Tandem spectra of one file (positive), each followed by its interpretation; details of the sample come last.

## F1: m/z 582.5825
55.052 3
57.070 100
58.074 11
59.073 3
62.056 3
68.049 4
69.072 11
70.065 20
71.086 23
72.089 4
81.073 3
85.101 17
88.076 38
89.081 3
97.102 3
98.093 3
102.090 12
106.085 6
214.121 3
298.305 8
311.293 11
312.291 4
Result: Tentative formulas, best first: C37H76NO3+, score 0.59. If right, neutral C37H75NO3, [M+H]+. If C37H76NO3+: peaks explained: 311.293 C20H39O2+, 106.085 C4H12NO2+, 102.090 C5H12NO+, 88.076 C4H10NO+, 85.101 C6H13+, 71.086 C5H11+, 70.065 C4H8N+, 57.070 C4H9+. It comes off at 191 s.

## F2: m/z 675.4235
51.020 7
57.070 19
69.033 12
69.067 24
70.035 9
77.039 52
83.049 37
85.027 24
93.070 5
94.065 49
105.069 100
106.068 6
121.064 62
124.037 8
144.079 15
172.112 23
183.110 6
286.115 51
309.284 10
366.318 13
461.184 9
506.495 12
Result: Fragments with one fitting formula: 94.065 C6H8N+, 77.039 C6H5+, 57.070 C4H9+. It comes off at 191 s.

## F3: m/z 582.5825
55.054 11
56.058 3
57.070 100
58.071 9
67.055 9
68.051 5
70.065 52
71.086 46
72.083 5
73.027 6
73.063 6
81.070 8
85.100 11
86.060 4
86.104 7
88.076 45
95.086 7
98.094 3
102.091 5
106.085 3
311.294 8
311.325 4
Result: Tentative formulas, best first: C37H76NO3+, score 0.53. If right, neutral C37H75NO3, [M+H]+. If C37H76NO3+: main product ions: 311.294 C20H39O2+, 102.091 C5H12NO+, 95.086 C7H11+, 88.076 C4H10NO+, 85.100 C6H13+, 81.070 C6H9+, 73.027 C3H5O2+, 71.086 C5H11+, 70.065 C4H8N+, 67.055 C5H7+, 57.070 C4H9+, 55.054 C4H7+. It comes off at 192 s.

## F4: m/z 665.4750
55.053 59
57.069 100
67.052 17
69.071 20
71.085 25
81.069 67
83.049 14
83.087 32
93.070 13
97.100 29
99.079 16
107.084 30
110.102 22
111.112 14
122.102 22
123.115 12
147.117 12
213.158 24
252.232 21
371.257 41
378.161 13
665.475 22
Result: Fragments with one fitting formula: 147.117 C11H15+, 97.100 C7H13+, 93.070 C7H9+, 83.087 C6H11+, 71.085 C5H11+, 69.071 C5H9+, 57.069 C4H9+, 55.053 C4H7+. It comes off at 192 s.

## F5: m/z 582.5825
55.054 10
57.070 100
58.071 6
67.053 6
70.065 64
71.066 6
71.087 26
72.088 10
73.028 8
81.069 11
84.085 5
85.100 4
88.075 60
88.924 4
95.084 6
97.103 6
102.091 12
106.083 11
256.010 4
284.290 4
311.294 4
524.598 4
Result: Tentative formulas, best first: C37H76NO3+, score 0.56. If right, neutral C37H75NO3, [M+H]+. If C37H76NO3+: fragment formulas: 102.091 C5H12NO+, 95.084 C7H11+, 88.075 C4H10NO+, 81.069 C6H9+, 73.028 C3H5O2+, 71.087 C5H11+, 70.065 C4H8N+, 67.053 C5H7+, 57.070 C4H9+, 55.054 C4H7+. It comes off at 193 s.

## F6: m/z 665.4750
55.055 38 C4H7+
57.060 28
57.070 100 C4H9+
58.073 23
69.070 42 C5H9+
71.083 24
79.055 30 C6H7+
81.067 36
83.048 69 C5H7O+
85.081 23
93.068 32
94.074 51
94.975 18
156.139 26
161.135 15
187.147 16 C14H19+
225.065 45
233.096 27 C17H13O+
255.214 16
272.121 18
371.260 52 C24H35O3+
425.267 25 C27H37O4+
Result: Ion formula probably C42H65O6+. Estimated probability 0.60. It comes off at 193 s.

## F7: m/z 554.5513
55.054 14 C4H7+
57.070 100 C4H9+
58.071 8
67.054 5 C5H7+
69.068 16 C5H9+
70.065 24
71.069 5
71.086 9 C5H11+
73.027 4
81.069 11 C6H9+
82.061 3
88.075 30
91.055 3
95.086 8 C7H11+
96.087 4
102.092 3
106.080 3
107.070 3
109.101 4
113.060 3
293.071 3
554.550 3 C35H72NO3+ precursor
Result: Ion formula probably C35H72NO3+. Estimated probability 0.88. It comes off at 194 s.

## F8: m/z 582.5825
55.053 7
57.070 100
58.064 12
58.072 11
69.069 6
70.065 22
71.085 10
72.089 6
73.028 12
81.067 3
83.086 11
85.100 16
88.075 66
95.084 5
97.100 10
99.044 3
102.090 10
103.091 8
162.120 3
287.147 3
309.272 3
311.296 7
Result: Tentative formulas, best first: C37H76NO3+, score 0.56. If right, neutral C37H75NO3, [M+H]+. If C37H76NO3+: peaks explained: 311.296 C20H39O2+, 102.090 C5H12NO+, 97.100 C7H13+, 95.084 C7H11+, 88.075 C4H10NO+, 85.100 C6H13+, 83.086 C6H11+, 73.028 C3H5O2+, 71.085 C5H11+, 70.065 C4H8N+, 69.069 C5H9+, 58.064 C3H8N+, 57.070 C4H9+, 55.053 C4H7+. It comes off at 194 s.

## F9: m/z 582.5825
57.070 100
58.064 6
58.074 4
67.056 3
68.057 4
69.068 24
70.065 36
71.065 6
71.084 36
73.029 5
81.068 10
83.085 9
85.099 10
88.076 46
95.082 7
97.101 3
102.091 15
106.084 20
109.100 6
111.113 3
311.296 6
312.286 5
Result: Tentative formulas, best first: C37H76NO3+, score 0.57. If right, neutral C37H75NO3, [M+H]+. If C37H76NO3+: assigned ions: 312.286 C19H38NO2+, 311.296 C20H39O2+, 109.100 C8H13+, 106.084 C4H12NO2+, 102.091 C5H12NO+, 88.076 C4H10NO+, 85.099 C6H13+, 83.085 C6H11+, 81.068 C6H9+, 73.029 C3H5O2+, 71.084 C5H11+, 70.065 C4H8N+, 69.068 C5H9+, 58.064 C3H8N+, 57.070 C4H9+. It comes off at 197 s.

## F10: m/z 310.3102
53.037 10 C4H5+
55.016 24
55.054 55 C4H7+
56.056 8
57.030 8
57.068 19
58.029 34 C2H4NO+
58.072 11
67.052 31
70.065 79 C4H8N+
71.073 16
72.043 10 C3H6NO+
72.081 100 C4H10N+
85.050 9
98.059 32 C5H8NO+
113.079 16
126.093 18
127.152 1
Result: [M+H]+ of C20H39NO; a weak lead is 1-Hexadecanoylpyrrolidine, CCCCCCCCCCCCCCCC(=O)N1CCCC1 or something close to it. Class: Pyrrolidines. Estimated probability 0.58. It comes off at 199 s.
Chance of each structure for C20H39NO [M+H]+: 1-Hexadecanoylpyrrolidine, CCCCCCCCCCCCCCCC(=O)N1CCCC1: 0.58; something else: 0.42

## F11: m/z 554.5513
53.037 3
55.053 5 C4H7+
56.046 6
56.060 4
57.031 6
57.070 100 C4H9+
58.073 15
67.054 7 C5H7+
69.070 11 C5H9+
70.064 38
71.086 57 C5H11+
72.083 4
73.028 7 C3H5O2+
74.060 7
83.050 3
84.082 5
88.075 46
91.064 4
95.084 7
102.092 11
118.087 4
311.294 13 C20H39O2+
Result: Ion formula probably C35H72NO3+. Estimated probability 0.88. It comes off at 199 s.

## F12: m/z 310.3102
55.017 53 C3H3O+
55.054 99 C4H7+
56.012 18 C2H2NO+
56.056 47
57.069 44 C4H9+
58.027 9 C2H4NO+
58.074 4
68.048 13 C4H6N+
70.066 47 C4H8N+
71.048 9 C4H7O+
72.047 22
72.080 100 C4H10N+
73.083 7
79.055 24 C6H7+
81.070 21 C6H9+
85.051 6
100.076 6 C5H10NO+
112.069 9
126.092 20 C7H12NO+
Result: [M+H]+ of C20H39NO; a weak lead is 1-Hexadecanoylpyrrolidine, CCCCCCCCCCCCCCCC(=O)N1CCCC1 or something close to it. Estimated probability 0.57. It comes off at 199 s.
Chance of each structure for C20H39NO [M+H]+: 1-Hexadecanoylpyrrolidine, CCCCCCCCCCCCCCCC(=O)N1CCCC1: 0.57; something else: 0.43

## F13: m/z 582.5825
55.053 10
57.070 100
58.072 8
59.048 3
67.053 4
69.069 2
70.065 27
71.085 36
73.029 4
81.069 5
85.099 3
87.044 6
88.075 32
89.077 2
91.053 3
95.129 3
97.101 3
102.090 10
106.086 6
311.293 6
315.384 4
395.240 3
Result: Fragments with one fitting formula: 106.086 C4H12NO2+, 88.075 C4H10NO+, 87.044 C4H7O2+, 71.085 C5H11+, 70.065 C4H8N+, 57.070 C4H9+, 55.053 C4H7+. Tentative formulas, best first: C37H76NO3+, score 0.42. It comes off at 200 s.

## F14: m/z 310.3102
55.018 35 C3H3O+
55.053 19 C4H7+
56.063 15
57.071 15 C4H9+
58.028 18 C2H4NO+
60.078 9
67.051 7
69.033 12 C4H5O+
70.065 47 C4H8N+
72.045 71 C3H6NO+
72.081 100 C4H10N+
79.052 7
84.043 16 C4H6NO+
85.051 13
98.059 8 C5H8NO+
99.065 6
105.072 9
112.108 21
113.082 16
126.093 21
143.073 10
Result: [M+H]+ of C20H39NO; a weak lead is 1-Hexadecanoylpyrrolidine, CCCCCCCCCCCCCCCC(=O)N1CCCC1 or something close to it. Estimated probability 0.56. It comes off at 200 s.
Chance of each structure for C20H39NO [M+H]+: 1-Hexadecanoylpyrrolidine, CCCCCCCCCCCCCCCC(=O)N1CCCC1: 0.56; something else: 0.44

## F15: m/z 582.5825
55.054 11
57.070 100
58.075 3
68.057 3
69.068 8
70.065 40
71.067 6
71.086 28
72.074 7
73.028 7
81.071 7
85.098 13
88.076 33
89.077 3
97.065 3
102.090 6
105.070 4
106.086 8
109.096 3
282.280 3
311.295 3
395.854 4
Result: Tentative formulas, best first: C37H76NO3+, score 0.62. If right, neutral C37H75NO3, [M+H]+. If C37H76NO3+: peaks explained: 106.086 C4H12NO2+, 105.070 C8H9+, 102.090 C5H12NO+, 88.076 C4H10NO+, 81.071 C6H9+, 73.028 C3H5O2+, 71.086 C5H11+, 70.065 C4H8N+, 69.068 C5H9+, 57.070 C4H9+, 55.054 C4H7+. It comes off at 200 s.

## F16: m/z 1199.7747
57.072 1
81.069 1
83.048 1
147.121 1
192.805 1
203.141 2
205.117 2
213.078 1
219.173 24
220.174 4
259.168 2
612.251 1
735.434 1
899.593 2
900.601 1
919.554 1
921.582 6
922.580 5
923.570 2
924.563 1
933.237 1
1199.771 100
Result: [M+Na]+ of C73H108O12, probably Antioxidant 1010, CC(C)(C)c1cc(CCC(=O)OCC(COC(=O)CCc2cc(C(C)(C)C)c(O)c(C(C)(C)C)c2)(COC(=O)CCc2cc(C(C)(C)C)c(O)c(C(C)(C)C)c2)COC(=O)CCc2cc(C(C)(C)C)c(O)c(C(C)(C)C)c2)cc(C(C)(C)C)c1O. Class: Carboxylic acids and derivatives. Estimated probability 0.88. It comes off at 200 s.
Chance of each structure for C73H108O12 [M+Na]+: Antioxidant 1010, CC(C)(C)c1cc(CCC(=O)OCC(COC(=O)CCc2cc(C(C)(C)C)c(O)c(C(C)(C)C)c2)(COC(=O)CCc2cc(C(C)(C)C)c(O)c(C(C)(C)C)c2)COC(=O)CCc2cc(C(C)(C)C)c(O)c(C(C)(C)C)c2)cc(C(C)(C)C)c1O: 0.88; something else: 0.12

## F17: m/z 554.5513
55.054 11 C4H7+
56.049 10
57.070 100 C4H9+
58.071 8
60.044 6
67.053 8 C5H7+
69.069 14 C5H9+
70.065 55
71.085 37 C5H11+
73.028 7 C3H5O2+
81.069 8 C6H9+
83.086 5 C6H11+
84.089 5
88.074 31
95.084 11 C7H11+
102.090 11
106.086 3
109.103 5
283.080 3
283.252 3
385.003 5
543.474 5
Result: Ion formula probably C35H72NO3+. Estimated probability 0.88. It comes off at 200 s.

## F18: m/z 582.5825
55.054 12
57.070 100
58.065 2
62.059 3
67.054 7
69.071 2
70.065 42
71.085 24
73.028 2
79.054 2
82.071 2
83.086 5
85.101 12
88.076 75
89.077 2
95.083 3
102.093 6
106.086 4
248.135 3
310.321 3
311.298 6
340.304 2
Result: Fragments with one fitting formula: 88.076 C4H10NO+, 85.101 C6H13+, 71.085 C5H11+, 70.065 C4H8N+, 57.070 C4H9+, 55.054 C4H7+. Tentative formulas, best first: C37H76NO3+, score 0.50. It comes off at 201 s.

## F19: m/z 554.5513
55.053 23 C4H7+
57.070 100 C4H9+
58.073 5
69.068 8
70.065 29
71.047 7
71.085 26 C5H11+
73.028 4 C3H5O2+
79.053 7 C6H7+
83.047 4
83.086 3
84.051 6
85.100 11 C6H13+
88.076 45
89.078 3
95.084 6 C7H11+
97.062 9
97.099 7 C7H13+
102.091 12
106.082 6
245.218 4
328.223 4
Result: Ion formula probably C35H72NO3+. Estimated probability 0.88. It comes off at 201 s.

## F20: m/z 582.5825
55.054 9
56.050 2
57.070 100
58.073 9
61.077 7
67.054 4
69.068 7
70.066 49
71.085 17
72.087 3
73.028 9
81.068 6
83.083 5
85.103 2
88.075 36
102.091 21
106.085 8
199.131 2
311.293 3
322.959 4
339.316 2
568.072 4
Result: Fragments with one fitting formula: 106.085 C4H12NO2+, 88.075 C4H10NO+, 73.028 C3H5O2+, 71.085 C5H11+, 70.066 C4H8N+, 61.077 C2H9N2+, 57.070 C4H9+, 55.054 C4H7+. Tentative formulas, best first: C37H76NO3+, score 0.50. It comes off at 201 s.

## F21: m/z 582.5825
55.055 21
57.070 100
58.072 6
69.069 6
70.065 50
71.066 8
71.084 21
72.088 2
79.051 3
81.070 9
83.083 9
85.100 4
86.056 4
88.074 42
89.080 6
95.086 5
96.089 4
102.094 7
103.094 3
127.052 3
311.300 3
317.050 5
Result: Tentative formulas, best first: C37H76NO3+, score 0.62. If right, neutral C37H75NO3, [M+H]+. If C37H76NO3+: main product ions: 95.086 C7H11+, 88.074 C4H10NO+, 85.100 C6H13+, 81.070 C6H9+, 71.084 C5H11+, 70.065 C4H8N+, 69.069 C5H9+, 57.070 C4H9+, 55.055 C4H7+. It comes off at 201 s.

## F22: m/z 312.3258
55.018 16 C3H3O+
55.054 15 C4H7+
57.033 11 C3H5O+
57.070 8 C4H9+
58.028 11 C2H4NO+
58.072 3
65.038 4
71.073 6
72.044 100 C3H6NO+
72.079 10 C4H10N+
73.051 3
82.077 4
87.069 7
100.076 15 C5H10NO+
130.127 2
Result: Likely formula C20H41NO ([M+H]+, ion C20H42NO+). Class: Fatty Acyls. Estimated probability 0.87. It comes off at 202 s.

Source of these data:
Organism: Antarctic bacteria
Instrument: Agilent QTOF
Study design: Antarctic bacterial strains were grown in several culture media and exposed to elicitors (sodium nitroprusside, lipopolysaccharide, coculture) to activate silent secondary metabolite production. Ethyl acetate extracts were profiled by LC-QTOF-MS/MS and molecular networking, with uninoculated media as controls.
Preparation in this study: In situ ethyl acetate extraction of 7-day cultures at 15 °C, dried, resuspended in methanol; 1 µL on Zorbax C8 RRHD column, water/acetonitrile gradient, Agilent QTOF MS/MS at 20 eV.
This injection: treatment: lipopolysaccharide (LPS); medium: CGA
Project: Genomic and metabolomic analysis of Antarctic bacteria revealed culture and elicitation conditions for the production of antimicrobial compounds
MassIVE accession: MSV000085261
